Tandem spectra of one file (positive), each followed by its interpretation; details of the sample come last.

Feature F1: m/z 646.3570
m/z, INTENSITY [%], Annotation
91.054, 2.2, 
113.059, 100.0, C6H9O2+
119.049, 20.8, C8H7O+
161.096, 37.4, C11H13O+
177.127, 2.7, 
205.122, 8.0, C13H17O2+
291.158, 3.2, 
335.184, 4.3, C19H27O5+
Assignment: [M+NH4]+ of C35H48O10; probably C=C(C)C(=O)OCCOCCOCCOc1ccc(C(C)(C)c2ccc(OCCOCCOCCOC(=O)C(=C)C)cc2)cc1 or a near isomer. Class: Benzene and substituted derivatives. Estimated probability 0.71. Retention 6.1 min.
Candidates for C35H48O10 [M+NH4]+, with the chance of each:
C=C(C)C(=O)OCCOCCOCCOc1ccc(C(C)(C)c2ccc(OCCOCCOCCOC(=O)C(=C)C)cc2)cc1 (0.26)
C=C(C)C(=O)OCCOCCOCCOCCOc1ccc(C(C)(C)c2ccc(OCCOCCOC(=O)C(=C)C)cc2)cc1 (0.16)
C=C(C)C(=O)OCCOC(C)Oc1ccc(C(C)(C)c2ccc(OC(C)OC(C)OC(C)OCCOC(=O)C(=C)C)cc2)cc1 (0.03)
none of these (0.55)

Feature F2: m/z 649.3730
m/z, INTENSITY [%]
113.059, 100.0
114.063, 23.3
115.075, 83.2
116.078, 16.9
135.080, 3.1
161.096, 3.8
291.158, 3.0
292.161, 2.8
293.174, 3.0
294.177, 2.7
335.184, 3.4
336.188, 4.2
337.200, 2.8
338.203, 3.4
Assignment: Low-mass fragments fit 115.075 C6H11O2+, 113.059 C6H9O2+. Retention 5.9 min.

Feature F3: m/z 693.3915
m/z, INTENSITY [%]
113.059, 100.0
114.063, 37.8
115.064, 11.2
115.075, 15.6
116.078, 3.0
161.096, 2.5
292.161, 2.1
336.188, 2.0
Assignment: Low-mass fragments fit 115.075 C6H11O2+, 113.059 C6H9O2+. Retention 5.9 min.

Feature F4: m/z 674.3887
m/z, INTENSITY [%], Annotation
88.076, 14.0, 
89.079, 2.1, 
90.055, 8.0, 
99.044, 6.5, C5H7O2+
113.059, 100.0, C6H9O2+
113.096, 3.4, 
114.063, 2.3, 
127.075, 2.1, 
135.080, 5.5, C9H11O+
161.096, 5.7, C11H13O+
205.122, 2.2, 
209.117, 2.3, 
291.158, 9.5, C17H23O4+
335.184, 7.8, C19H27O5+
674.389, 12.2, C37H56NO10+ precursor
Assignment: Ion C37H56NO10+, likely [M+NH4]+ of C37H52O10; structure open. Estimated probability 0.81. Retention 5.9 min.

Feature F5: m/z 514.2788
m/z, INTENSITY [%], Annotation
113.059, 100.0, C6H9O2+
119.049, 10.4, C8H7O+
161.096, 19.5, C11H13O+
247.132, 5.6, C15H19O3+
291.158, 6.2, C17H23O4+
Assignment: Ion C29H40NO7+, likely [M+NH4]+ of C29H36O7; structure open. Class: Benzene and substituted derivatives. Estimated probability 0.97. Retention 6.2 min.
Candidates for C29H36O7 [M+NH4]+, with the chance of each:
C=C(C)C(=O)OCCOCCOc1ccc(C(C)(C)c2ccc(OCCOC(=O)C(=C)C)cc2)cc1 (0.19)
none of these (0.81)

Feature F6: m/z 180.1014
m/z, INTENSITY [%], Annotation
93.057, 2.4, 
108.080, 9.3, C7H10N+ (loss of C3H4O2)
120.044, 4.7, C7H6NO+ (loss of C3H8O)
120.080, 2.8, 
134.060, 12.8, C8H8NO+ (loss of C2H6O)
137.047, 22.1, C7H7NO2+•
152.070, 94.9, C8H10NO2+ (loss of C2H4)
165.078, 21.1, C9H11NO2+•
180.101, 100.0, C10H14NO2+ precursor
Assignment: Tentatively ethyl 4-(methylamino)benzoate, CCOC(=O)c1ccc(NC)cc1 (C10H13NO2, [M+H]+). Estimated probability 0.54. Retention 6.4 min.
Candidates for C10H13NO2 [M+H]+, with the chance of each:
ethyl 4-(methylamino)benzoate, CCOC(=O)c1ccc(NC)cc1 (0.54)
none of these (0.46)

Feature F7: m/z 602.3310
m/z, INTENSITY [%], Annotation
113.059, 100.0, C6H9O2+
119.049, 10.1, C8H7O+
135.080, 2.8, 
161.096, 21.8, C11H13O+
205.122, 5.7, C13H17O2+
291.158, 12.6, C17H23O4+
335.184, 4.3, C19H27O5+
Assignment: Tentatively C=C(C)C(=O)OCCOCCOCCOc1ccc(C(C)(C)c2ccc(OCCOCCOC(=O)C(=C)C)cc2)cc1 (C33H44O9, [M+NH4]+). Class: Benzene and substituted derivatives. Estimated probability 0.68. Retention 6.1 min.
Candidates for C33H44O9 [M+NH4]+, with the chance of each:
C=C(C)C(=O)OCCOCCOCCOc1ccc(C(C)(C)c2ccc(OCCOCCOC(=O)C(=C)C)cc2)cc1 (0.68)
none of these (0.32)

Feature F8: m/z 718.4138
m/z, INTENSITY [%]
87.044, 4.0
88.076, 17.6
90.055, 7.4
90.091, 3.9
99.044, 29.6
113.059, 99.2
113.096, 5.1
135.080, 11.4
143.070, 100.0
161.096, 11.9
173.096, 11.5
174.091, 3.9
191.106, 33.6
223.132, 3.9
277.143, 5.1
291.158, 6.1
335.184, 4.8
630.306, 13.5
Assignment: Candidate ion formulas, none certain: C39H60NO11+ (92% of fragment height). If C39H60NO11+: peaks explained: 335.184 C19H27O5+, 291.158 C17H23O4+, 277.143 C16H21O4+, 191.106 C12H15O2+, 173.096 C12H13O+, 161.096 C11H13O+, 143.070 C7H11O3+, 135.080 C9H11O+, 113.096 C7H13O+, 113.059 C6H9O2+, 99.044 C5H7O2+, 87.044 C4H7O2+. Retention 5.9 min.

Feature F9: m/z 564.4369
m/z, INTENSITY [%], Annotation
86.096, 9.9, C5H12N+
104.107, 100.0, C5H14NO+
124.999, 6.3, C2H6O4P+
184.073, 14.0, C5H15NO4P+
564.437, 23.2, C30H63NO6P+ precursor
Assignment: Ion C30H63NO6P+, likely [M+H]+ of C30H62NO6P; structure open. Class: Glycerophospholipids. Estimated probability 0.94. Retention 6.4 min.

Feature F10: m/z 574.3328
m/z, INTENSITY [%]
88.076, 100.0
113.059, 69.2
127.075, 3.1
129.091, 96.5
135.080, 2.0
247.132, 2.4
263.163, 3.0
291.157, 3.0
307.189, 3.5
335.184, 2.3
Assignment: Candidate ion formulas, none certain: C30H49NNaO8+ (93% of fragment height). The first would be C30H49NO8 as [M+Na]+. If C30H49NNaO8+: main product ions: 129.091 C7H13O2+, 113.059 C6H9O2+, 88.076 C4H10NO+. Retention 6.3 min.

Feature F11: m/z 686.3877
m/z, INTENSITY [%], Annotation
81.070, 3.7, 
109.065, 5.9, C7H9O+
113.059, 100.0, C6H9O2+
135.080, 3.9, 
153.091, 14.5, C9H13O2+
161.096, 9.7, C11H13O+
205.122, 4.7, C13H17O2+
291.158, 8.0, C17H23O4+
335.184, 11.5, C19H27O5+
379.211, 2.2, 
Assignment: Ion formula probably C38H56NO10+. Estimated probability 0.51. Retention 6.3 min.

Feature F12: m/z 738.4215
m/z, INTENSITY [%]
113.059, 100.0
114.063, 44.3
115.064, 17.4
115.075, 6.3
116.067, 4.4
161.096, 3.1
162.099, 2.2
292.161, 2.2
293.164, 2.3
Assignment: Low-mass fragments fit 115.075 C6H11O2+, 113.059 C6H9O2+. Retention 5.8 min.

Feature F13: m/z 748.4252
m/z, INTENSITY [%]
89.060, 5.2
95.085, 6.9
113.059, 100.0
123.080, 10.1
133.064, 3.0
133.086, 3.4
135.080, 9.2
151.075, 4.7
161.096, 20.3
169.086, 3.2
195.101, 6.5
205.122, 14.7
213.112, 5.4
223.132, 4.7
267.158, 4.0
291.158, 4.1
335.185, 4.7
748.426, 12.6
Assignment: Low-mass fragments fit 135.080 C9H11O+, 123.080 C8H11O+, 113.059 C6H9O2+, 95.085 C7H11+, 89.060 C4H9O2+. Candidate ion formulas, none certain: C40H62NO12+ (100% of fragment height). Retention 5.8 min.

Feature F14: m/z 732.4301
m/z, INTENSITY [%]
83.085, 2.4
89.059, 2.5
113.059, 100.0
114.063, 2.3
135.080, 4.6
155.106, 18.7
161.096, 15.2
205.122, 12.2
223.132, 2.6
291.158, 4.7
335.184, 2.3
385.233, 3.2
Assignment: Candidate ion formulas, none certain: C40H62NO11+ (93% of fragment height). If C40H62NO11+: assigned ions: 291.158 C17H23O4+, 205.122 C13H17O2+, 161.096 C11H13O+, 155.106 C9H15O2+, 135.080 C9H11O+, 113.059 C6H9O2+. Retention 6.3 min.

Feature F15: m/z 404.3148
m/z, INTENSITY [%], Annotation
107.049, 7.7, C7H7O+
113.059, 5.4, C6H9O2+
121.101, 4.2, C9H13+
123.116, 13.9, C9H15+
163.111, 100.0, C11H15O+
181.122, 2.7, 
219.174, 48.9, C15H23O+
229.158, 25.1, C16H21O+
257.153, 9.6, 
275.163, 4.8, C17H23O3+
281.246, 2.9, 
285.220, 19.5, C20H29O+
313.215, 13.4, 
331.225, 5.8, C21H31O3+ (loss of C4H11N)
341.283, 2.9, 
369.277, 3.7, 
404.313, 11.1, C25H42NO3+ precursor
Assignment: Ion C25H42NO3+, likely [M+NH4]+ of C25H38O3; structure open. Estimated probability 0.75. Retention 6.3 min.

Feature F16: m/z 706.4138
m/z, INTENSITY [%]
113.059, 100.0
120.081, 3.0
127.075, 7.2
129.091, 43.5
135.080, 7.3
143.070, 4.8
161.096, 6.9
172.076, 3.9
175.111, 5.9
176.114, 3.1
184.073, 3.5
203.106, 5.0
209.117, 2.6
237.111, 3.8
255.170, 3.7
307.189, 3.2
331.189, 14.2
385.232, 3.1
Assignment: Low-mass fragments fit 135.080 C9H11O+, 129.091 C7H13O2+, 127.075 C7H11O2+, 113.059 C6H9O2+. Retention 6.1 min.

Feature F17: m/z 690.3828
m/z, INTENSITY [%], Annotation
91.054, 2.4, 
113.059, 100.0, C6H9O2+
119.049, 20.7, C8H7O+
161.096, 33.7, C11H13O+
177.127, 3.0, 
205.122, 8.0, C13H17O2+
291.158, 2.5, 
Assignment: [M+NH4]+ of C37H52O11; a weak lead is C=C(C)C(=O)OCCOCCOCCOCCOc1ccc(C(C)(C)c2ccc(OCCOCCOCCOC(=O)C(=C)C)cc2)cc1 or something close to it. Class: Benzene and substituted derivatives. Estimated probability 0.52. Retention 6.0 min.
Candidates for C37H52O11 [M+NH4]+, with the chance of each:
C=C(C)C(=O)OCCOCCOCCOCCOc1ccc(C(C)(C)c2ccc(OCCOCCOCCOC(=O)C(=C)C)cc2)cc1 (0.31)
none of these (0.69)

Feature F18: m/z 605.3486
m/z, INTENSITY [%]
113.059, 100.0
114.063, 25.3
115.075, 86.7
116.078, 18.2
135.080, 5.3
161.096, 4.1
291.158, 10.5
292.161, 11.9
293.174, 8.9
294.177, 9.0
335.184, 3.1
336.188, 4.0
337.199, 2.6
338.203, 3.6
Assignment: Low-mass fragments fit 135.080 C9H11O+, 115.075 C6H11O2+, 113.059 C6H9O2+. Retention 6.0 min.

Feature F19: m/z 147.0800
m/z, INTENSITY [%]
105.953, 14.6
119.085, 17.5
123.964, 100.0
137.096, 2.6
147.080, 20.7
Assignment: Ion formula probably C10H11O+. Some main peaks are unassigned, so the spectrum may be mixed. Retention 6.0 min.

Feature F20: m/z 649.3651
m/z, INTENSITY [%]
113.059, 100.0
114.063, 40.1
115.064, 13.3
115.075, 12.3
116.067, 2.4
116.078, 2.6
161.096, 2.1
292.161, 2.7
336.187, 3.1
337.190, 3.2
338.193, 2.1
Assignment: Low-mass fragments fit 115.075 C6H11O2+, 113.059 C6H9O2+. Retention 5.9 min.

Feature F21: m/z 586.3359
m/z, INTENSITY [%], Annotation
88.076, 31.8, 
89.060, 6.0, 
89.079, 8.3, 
90.055, 25.1, 
113.059, 100.0, C6H9O2+
121.064, 6.1, C8H9O+
127.075, 17.3, C7H11O2+
135.080, 49.5, C9H11O+
137.133, 9.8, C10H17+
143.070, 6.0, C7H11O3+
161.096, 12.5, C11H13O+
173.096, 6.1, C12H13O+
221.116, 6.0, C13H17O3+
291.158, 7.0, C17H23O4+
299.163, 15.0, C19H23O3+
317.125, 6.3, 
439.258, 8.0, 
586.335, 6.0, C33H48NO8+ precursor
Assignment: Ion formula probably C33H48NO8+. This scan alone may not settle the call. Estimated probability 0.90. Retention 6.0 min.

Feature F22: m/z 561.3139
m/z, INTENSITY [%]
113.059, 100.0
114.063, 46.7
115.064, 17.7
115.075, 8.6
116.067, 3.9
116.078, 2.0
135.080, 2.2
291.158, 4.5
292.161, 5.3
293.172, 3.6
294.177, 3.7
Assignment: Low-mass fragments fit 115.075 C6H11O2+, 113.059 C6H9O2+. Retention 6.0 min.

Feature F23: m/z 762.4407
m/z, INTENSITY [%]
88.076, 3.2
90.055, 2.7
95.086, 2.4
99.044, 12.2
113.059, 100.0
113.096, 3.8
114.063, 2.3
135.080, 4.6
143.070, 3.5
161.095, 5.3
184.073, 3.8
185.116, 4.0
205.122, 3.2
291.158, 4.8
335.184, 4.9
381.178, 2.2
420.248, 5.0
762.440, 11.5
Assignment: Low-mass fragments fit 113.059 C6H9O2+, 99.044 C5H7O2+. Retention 5.8 min.

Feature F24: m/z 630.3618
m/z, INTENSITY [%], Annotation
88.076, 4.2, 
90.055, 3.5, 
113.059, 100.0, C6H9O2+
114.063, 3.2, 
135.080, 4.1, C9H11O+
143.070, 2.8, 
161.096, 3.8, 
291.158, 11.7, C17H23O4+
335.185, 4.0, 
630.363, 12.2, C35H52NO9+ precursor
Assignment: Ion C35H52NO9+, likely [M+NH4]+ of C35H48O9; structure open. Estimated probability 0.90. Retention 5.9 min.

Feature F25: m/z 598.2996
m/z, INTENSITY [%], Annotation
87.044, 6.5, C4H7O2+
113.059, 5.5, C6H9O2+
117.070, 3.4, 
127.075, 2.1, 
131.049, 5.2, C9H7O+
135.044, 2.1, 
135.080, 2.6, 
143.070, 100.0, C7H11O3+
145.064, 10.9, C10H9O+
145.101, 4.1, C11H13+
147.080, 3.1, 
171.080, 2.9, 
173.096, 58.4, C12H13O+
211.096, 57.9, C11H15O4+
259.132, 34.8, C16H19O3+
277.143, 7.6, C16H21O4+
Assignment: Tentatively C=C(C)C(=O)OCC(O)COc1ccc(C(C)(C)c2ccc(OCC(COC(=O)C(=C)C)OC(=O)C(=C)C)cc2)cc1 (C33H40O9, [M+NH4]+). Estimated probability 0.68. Retention 6.1 min.
Candidates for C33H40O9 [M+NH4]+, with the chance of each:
C=C(C)C(=O)OCC(O)COc1ccc(C(C)(C)c2ccc(OCC(COC(=O)C(=C)C)OC(=O)C(=C)C)cc2)cc1 (0.68)
C=C(C)OC(=O)CC(O)COc1ccc(C(C)(C)c2ccc(OCC(COC(=O)C(=C)C)OC(=O)C(=C)C)cc2)cc1 (0.05)
none of these (0.27)

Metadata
Source: Homo sapiens
Mass spectrometer: Q Exactive
Material: tooth powder
Clinical group: no disease reported
Method: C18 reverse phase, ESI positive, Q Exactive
Extract: methanol-water (1:1)
Dataset: phase2 1000 teeth
Keywords: Teeth, Stains
